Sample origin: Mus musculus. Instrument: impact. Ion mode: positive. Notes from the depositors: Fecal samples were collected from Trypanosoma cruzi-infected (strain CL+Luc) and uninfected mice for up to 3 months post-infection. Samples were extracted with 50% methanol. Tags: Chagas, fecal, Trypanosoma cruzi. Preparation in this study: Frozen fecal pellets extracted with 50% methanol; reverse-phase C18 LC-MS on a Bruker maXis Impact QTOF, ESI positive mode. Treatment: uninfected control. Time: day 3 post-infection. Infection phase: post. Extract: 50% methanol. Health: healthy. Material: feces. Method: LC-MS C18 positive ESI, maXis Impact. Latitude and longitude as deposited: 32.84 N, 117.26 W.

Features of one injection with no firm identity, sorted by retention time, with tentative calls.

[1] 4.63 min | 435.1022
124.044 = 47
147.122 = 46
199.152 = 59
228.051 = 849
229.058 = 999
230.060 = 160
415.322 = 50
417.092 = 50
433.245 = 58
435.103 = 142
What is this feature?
Candidate ion formulas, none certain: C15H23N4O7S2+ (score 0.14, explains 79%). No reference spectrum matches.

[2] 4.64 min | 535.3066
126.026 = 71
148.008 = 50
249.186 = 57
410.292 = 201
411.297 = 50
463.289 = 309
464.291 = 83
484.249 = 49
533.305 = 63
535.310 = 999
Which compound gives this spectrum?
Likely formula C25H46N2O8S ([M+H]+, ion C25H47N2O8S+). A better scan would help confirm this.
Candidates for C25H46N2O8S [M+H]+, with the chance of each: C[N+](C)(C)CC(CC(=O)[O-])OC(=O)CCCCCCCC=CCCCCCC(=O)NCCS(=O)(=O)O (in silico) 0.16 | something else 0.84
Peak assignments: 148.008: C4H6NO3S+ | 249.186: C16H25O2+ | 463.289: C22H43N2O6S+ (C3H4O2 lost) | 535.310: C25H47N2O8S+ precursor

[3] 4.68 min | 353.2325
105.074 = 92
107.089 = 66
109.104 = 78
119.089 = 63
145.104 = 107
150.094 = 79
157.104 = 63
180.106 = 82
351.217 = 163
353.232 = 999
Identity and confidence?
Ion formula C20H33O5+; adduct and structure open. A better scan would help confirm this.

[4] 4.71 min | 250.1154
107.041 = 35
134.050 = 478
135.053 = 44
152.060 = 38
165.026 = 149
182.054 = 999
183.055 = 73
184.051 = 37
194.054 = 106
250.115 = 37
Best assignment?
Tentative composition C11H16N5S+. A better scan would help confirm this. Much of the strong signal is not assigned to this ion.

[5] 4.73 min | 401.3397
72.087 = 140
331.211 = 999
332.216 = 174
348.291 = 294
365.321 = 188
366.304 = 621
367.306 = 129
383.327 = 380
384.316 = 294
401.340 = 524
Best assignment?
Likely formula C22H44N2O4 ([M+H]+, ion C22H45N2O4+).
Peak assignments: 348.291: C22H38NO2+ (2 H2O + NH3 lost) | 365.321: C22H41N2O2+ (2 H2O lost) | 366.304: C22H40NO3+ (H2O + NH3 lost) | 383.327: C22H43N2O3+ (H2O lost) | 384.316: C22H42NO4+ (NH3 lost) | 401.340: C22H45N2O4+ precursor

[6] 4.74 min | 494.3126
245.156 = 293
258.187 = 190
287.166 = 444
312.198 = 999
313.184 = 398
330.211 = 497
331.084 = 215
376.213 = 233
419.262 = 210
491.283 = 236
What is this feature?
Tentative composition C27H44NO7+. This spectrum alone may not be enough to confirm it.

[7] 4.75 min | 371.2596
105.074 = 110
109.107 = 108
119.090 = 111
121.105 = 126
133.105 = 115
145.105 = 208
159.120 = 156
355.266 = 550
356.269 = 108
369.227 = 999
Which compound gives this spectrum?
Ion formula C24H35O3+; adduct and structure open. Much of the strong signal is not assigned to this ion.

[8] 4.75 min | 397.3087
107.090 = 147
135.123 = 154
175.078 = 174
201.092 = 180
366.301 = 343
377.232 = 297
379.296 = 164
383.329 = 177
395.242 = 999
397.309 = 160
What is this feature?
Tentative composition C27H41O2+. A better scan would help confirm this. Much of the strong signal is not assigned to this ion.

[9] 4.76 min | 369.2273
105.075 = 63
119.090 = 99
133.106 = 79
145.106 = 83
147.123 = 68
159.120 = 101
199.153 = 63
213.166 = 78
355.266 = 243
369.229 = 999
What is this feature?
Ion formula C18H34NaO6+; adduct and structure open. Another ion of the same compound would help confirm this.

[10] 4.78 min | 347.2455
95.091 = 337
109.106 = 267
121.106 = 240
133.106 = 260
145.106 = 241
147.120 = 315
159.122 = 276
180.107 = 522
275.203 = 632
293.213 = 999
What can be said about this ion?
Likely formula C18H34O6 ([M+H]+, ion C18H35O6+). Much of the strong signal is not assigned to this ion.

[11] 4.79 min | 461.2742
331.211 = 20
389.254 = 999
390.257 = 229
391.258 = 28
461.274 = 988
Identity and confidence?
Likely formula C21H42O9 ([M+Na]+, ion C21H42NaO9+).
Candidates for C21H42O9 [M+Na]+, with the chance of each: CC(O)COC(C)COC(C)COC(C)COC(C)COC(C)COCCC(=O)O 0.24 | CC(O)COC(C)COC(C)COC(C)COC(C)COC(C)COC(C)C(=O)O (in silico) 0.11 | something else 0.65

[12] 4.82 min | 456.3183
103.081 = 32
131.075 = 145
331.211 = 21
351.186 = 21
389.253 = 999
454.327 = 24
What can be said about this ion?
Likely formula C21H42O9 ([M+NH4]+, ion C21H46NO9+). A better scan would help confirm this.

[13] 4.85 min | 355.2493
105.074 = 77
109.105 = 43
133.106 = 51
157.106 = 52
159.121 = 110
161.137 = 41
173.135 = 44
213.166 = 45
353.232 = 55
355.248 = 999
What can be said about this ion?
Tentative composition C20H35O5+.

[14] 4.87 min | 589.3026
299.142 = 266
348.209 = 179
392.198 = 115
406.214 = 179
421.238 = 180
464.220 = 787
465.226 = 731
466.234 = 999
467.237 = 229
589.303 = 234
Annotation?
Likely formula C33H40N4O6 ([M+H]+, ion C33H41N4O6+).
Candidates for C33H40N4O6 [M+H]+, with the chance of each: CC=C1C(=CC2=NC(=Cc3[nH]c(CC4NC(=O)C(CC)=C4C)c(C)c3CCC(=O)O)C(CCC(=O)O)=C2C)NC(=O)C1C (in silico) 0.13 | something else 0.87
Peak assignments: 299.142: C17H19N2O3+ | 348.209: C22H26N3O+ | 392.198: C23H26N3O3+ (C10H15NO3 lost) | 406.214: C24H28N3O3+ (C9H13NO3 lost) | 464.220: C26H30N3O5+ (C7H11NO lost) | 465.226: C28H33O6+ (C5H8N4 lost) | 466.234: C26H32N3O5+ (C7H9NO lost) | 589.303: C33H41N4O6+ precursor

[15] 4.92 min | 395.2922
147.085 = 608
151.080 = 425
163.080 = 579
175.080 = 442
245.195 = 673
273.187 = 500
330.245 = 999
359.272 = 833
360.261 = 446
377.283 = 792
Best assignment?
Ion formula C22H39N2O4+; adduct and structure open. A better scan would help confirm this. Much of the strong signal is not assigned to this ion.

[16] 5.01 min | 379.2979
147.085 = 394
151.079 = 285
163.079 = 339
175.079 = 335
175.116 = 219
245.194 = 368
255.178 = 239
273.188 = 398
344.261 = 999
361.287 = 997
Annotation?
Tentative composition C22H39N2O3+. A better scan would help confirm this. Much of the strong signal is not assigned to this ion.

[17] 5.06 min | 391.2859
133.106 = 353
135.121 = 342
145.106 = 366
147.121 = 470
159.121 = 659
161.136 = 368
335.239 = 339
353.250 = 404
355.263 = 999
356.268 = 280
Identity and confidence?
Ion formula C24H39O4+; adduct and structure open. A better scan would help confirm this. Much of the strong signal is not assigned to this ion.

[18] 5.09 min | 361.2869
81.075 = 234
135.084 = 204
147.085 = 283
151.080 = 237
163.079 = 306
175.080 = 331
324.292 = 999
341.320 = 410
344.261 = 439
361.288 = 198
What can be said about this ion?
Ion formula C22H37N2O2+; adduct and structure open. A better scan would help confirm this. Much of the strong signal is not assigned to this ion.

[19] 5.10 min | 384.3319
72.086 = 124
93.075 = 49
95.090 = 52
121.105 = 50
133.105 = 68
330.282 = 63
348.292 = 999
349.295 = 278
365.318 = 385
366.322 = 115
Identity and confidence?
Likely formula C22H42N2O3 ([M+H]+, ion C22H43N2O3+). The selected precursor is its M+1 isotope peak.

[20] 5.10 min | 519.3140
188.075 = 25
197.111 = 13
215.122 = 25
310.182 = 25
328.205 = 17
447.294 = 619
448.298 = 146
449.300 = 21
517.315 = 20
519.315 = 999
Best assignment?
Likely formula C24H48O10 ([M+Na]+, ion C24H48NaO10+). A better scan would help confirm this.
Candidates for C24H48O10 [M+Na]+, with the chance of each: CC(O)COC(C)COC(C)COC(C)COC(C)COC(C)COC(C)COCCC(=O)O 0.16 | CC(O)COC(C)COC(C)COC(C)COC(C)COC(C)COC(C)COC(C)C(=O)O (in silico) 0.03 | something else 0.81

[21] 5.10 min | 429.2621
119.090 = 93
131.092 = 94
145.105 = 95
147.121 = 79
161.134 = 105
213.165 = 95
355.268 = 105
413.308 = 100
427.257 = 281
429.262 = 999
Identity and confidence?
Ion formula C24H38NaO5+; adduct and structure open. A better scan would help confirm this.

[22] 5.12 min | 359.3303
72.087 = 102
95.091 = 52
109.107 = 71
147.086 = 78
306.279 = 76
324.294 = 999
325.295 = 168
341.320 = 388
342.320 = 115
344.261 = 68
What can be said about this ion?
Tentative composition C20H43N2O3+.
Candidates for C20H42N2O3 [M+H]+, with the chance of each: NCCCCNC(=O)CCCCCCCCC(O)CCCCCCO (in silico) 0.07 | NCCCCNC(=O)CCCCCCCC(O)CCCCCCCO (in silico) 0.06 | something else 0.87
Peak assignments: 306.279: C20H36NO+ (2 H2O + NH3 lost) | 324.294: C20H38NO2+ (H2O + NH3 lost) | 341.320: C20H41N2O2+ (H2O lost)

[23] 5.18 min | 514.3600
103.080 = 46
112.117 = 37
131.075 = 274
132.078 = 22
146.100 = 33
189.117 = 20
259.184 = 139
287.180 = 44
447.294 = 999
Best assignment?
Tentative composition C24H52NO10+. A better scan would help confirm this.
Peak assignments: 447.294: C23H43O8+ (CH9NO2 lost)

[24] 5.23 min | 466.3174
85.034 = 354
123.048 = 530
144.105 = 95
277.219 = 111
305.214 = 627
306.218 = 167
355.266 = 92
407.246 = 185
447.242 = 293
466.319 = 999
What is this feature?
Likely formula C26H43NO6 ([M+H]+, ion C26H44NO6+).

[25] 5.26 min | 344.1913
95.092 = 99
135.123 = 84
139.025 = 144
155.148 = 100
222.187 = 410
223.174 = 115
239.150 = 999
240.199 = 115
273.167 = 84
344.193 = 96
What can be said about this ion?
Candidate ion formulas, none certain: C17H30NO4S+ (score 0.29, explains 57%). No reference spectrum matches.

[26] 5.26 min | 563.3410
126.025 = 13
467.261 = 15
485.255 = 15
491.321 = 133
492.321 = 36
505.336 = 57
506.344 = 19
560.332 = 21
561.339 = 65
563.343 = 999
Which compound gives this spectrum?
Tentative composition C27H51N2O8S+. A better scan would help confirm this.
Candidates for C27H50N2O8S [M+H]+, with the chance of each: C[N+](C)(C)CC(CC(=O)[O-])OC(=O)CCCCCCCC=CCCCCCCCC(=O)NCCS(=O)(=O)O (in silico) 0.10 | something else 0.90
Peak assignments: 467.261: C24H39N2O5S+ (C3H12O3 lost) | 491.321: C24H47N2O6S+ (C3H4O2 lost) | 505.336: C25H49N2O6S+ (C2H2O2 lost)

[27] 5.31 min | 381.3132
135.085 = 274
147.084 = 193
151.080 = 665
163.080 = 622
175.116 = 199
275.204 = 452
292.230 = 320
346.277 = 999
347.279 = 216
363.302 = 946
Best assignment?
Tentative composition C22H41N2O3+. A better scan would help confirm this. Much of the strong signal is not assigned to this ion.

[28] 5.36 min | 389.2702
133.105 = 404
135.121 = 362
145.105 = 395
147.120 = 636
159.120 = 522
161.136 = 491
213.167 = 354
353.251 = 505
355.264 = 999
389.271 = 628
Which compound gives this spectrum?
Ion formula C24H37O4+; adduct and structure open. A better scan would help confirm this. Much of the strong signal is not assigned to this ion.

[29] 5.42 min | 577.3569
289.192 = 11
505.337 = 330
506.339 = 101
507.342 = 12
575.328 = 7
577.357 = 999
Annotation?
Likely formula C27H54O11 ([M+Na]+, ion C27H54NaO11+). Another ion of the same compound would help confirm this.

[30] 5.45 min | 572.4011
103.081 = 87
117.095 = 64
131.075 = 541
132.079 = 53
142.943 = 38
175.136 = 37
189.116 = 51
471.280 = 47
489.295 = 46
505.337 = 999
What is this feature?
Ion formula C27H58NO11+; adduct and structure open. Likely class: Organooxygen compounds. A better scan would help confirm this.
Peak assignments: 471.280: C21H43O11+ (C6H15N lost) | 505.337: C26H49O9+ (CH9NO2 lost)

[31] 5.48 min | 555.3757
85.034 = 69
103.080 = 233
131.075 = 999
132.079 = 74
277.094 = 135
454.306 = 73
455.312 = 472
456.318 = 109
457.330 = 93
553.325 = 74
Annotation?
Tentative composition C27H55O11+. Another ion of the same compound would help confirm this. Much of the strong signal is not assigned to this ion.

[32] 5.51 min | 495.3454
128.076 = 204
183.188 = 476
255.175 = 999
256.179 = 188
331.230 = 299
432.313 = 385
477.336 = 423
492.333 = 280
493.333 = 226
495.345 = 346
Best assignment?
Tentative composition C27H47N2O6+. A better scan would help confirm this.
Peak assignments: 183.188: C11H23N2+ | 255.175: C18H23O+ | 331.230: C21H31O3+ (C6H16N2O3 lost) | 432.313: C26H42NO4+ (CH5NO2 lost) | 477.336: C27H45N2O5+ (H2O lost) | 495.345: C27H47N2O6+ precursor

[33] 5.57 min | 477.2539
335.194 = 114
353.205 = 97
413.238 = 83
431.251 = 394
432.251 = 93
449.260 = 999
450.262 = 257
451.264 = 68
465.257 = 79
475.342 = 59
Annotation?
Losses from the precursor: CO to 449.260, CH2O2 to 431.251. No formula scored well. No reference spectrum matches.

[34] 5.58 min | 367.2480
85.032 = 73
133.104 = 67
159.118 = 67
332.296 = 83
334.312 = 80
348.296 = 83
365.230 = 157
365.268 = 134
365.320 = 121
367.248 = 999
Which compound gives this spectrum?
Tentative composition C19H36NaO5+. Another ion of the same compound would help confirm this.
